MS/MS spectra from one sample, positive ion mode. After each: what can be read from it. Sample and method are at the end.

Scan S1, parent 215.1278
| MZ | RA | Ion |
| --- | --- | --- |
| 199.0970 | 100 | C10H15O4+ (CH4 lost) |
| 153.0911 | 45 | C9H13O2+ (C2H6O2 lost) |
| 181.0861 | 40 | C10H13O3+ (CH6O lost) |
| 111.0806 | 37 | C7H11O+ |
| 135.0807 | 34 | C9H11O+ (C2H8O3 lost) |
| 215.1256 | 31 | precursor |
| 93.0700 | 28 | C7H9+ |
| 107.0855 | 21 | C8H11+ |
| 139.0757 | 20 | C8H11O2+ (C3H8O2 lost) |
| 125.0964 | 20 | C8H13O+ (C3H6O3 lost) |
| 163.0753 | 20 | C10H11O2+ (CH8O2 lost) |
| 197.1177 | 19 | C11H17O3+ (H2O lost) |
| 95.0490 | 17 | C6H7O+ |
| 72.0811 | 17 |  |
| 97.0649 | 16 | C6H9O+ |
| 169.0762 | 16 |  |
| 155.0703 | 16 | C8H11O3+ (C3H8O lost) |
| 81.0699 | 16 | C6H9+ |
Assignment: The ion is C11H19O4+. A better scan would help confirm this. (p = 0.96). It comes off at 125 s.

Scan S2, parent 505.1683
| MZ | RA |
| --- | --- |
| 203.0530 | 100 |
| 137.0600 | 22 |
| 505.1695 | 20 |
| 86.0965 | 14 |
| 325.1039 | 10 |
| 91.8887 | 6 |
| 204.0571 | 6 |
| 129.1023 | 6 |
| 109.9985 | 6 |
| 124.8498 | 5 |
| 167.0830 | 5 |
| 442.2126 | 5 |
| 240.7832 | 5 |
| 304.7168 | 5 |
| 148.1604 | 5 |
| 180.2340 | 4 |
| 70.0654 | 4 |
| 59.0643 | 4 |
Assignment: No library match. Formula: undetermined. Low-mass fragments fit 137.0600 C8H9O2+, 129.1023 C6H13N2O+, 86.0965 C5H12N+. It comes off at 126 s.

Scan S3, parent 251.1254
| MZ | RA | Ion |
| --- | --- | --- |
| 251.1254 | 100 | precursor |
| 153.0910 | 29 | C9H13O2+ (C3H7NaO2 lost) |
| 135.0807 | 15 | C9H11O+ |
| 171.1018 | 14 | C9H15O3+ (C3H5NaO lost) |
| 181.0860 | 10 | C10H13O3+ (C2H7NaO lost) |
| 199.0969 | 9 | C10H15O4+ (C2H5Na lost) |
| 163.0754 | 8 | C10H11O2+ (C2H9NaO2 lost) |
| 207.0879 | 8 |  |
| 107.0856 | 6 | C8H11+ |
| 125.0963 | 6 | C8H13O+ |
| 91.0543 | 6 | C7H7+ |
| 217.1072 | 6 |  |
| 235.0961 | 5 |  |
| 93.0699 | 5 | C7H9+ |
| 189.1125 | 5 | C9H17O4+ (C3H3Na lost) |
| 109.0649 | 4 | C7H9O+ |
| 95.0855 | 4 | C7H11+ |
| 210.1128 | 3 |  |
Assignment: Ion C12H20NaO4+, likely [M+Na]+ of C12H20O4; structure open. This ion alone may not settle the call. (p = 0.90). It comes off at 126 s.
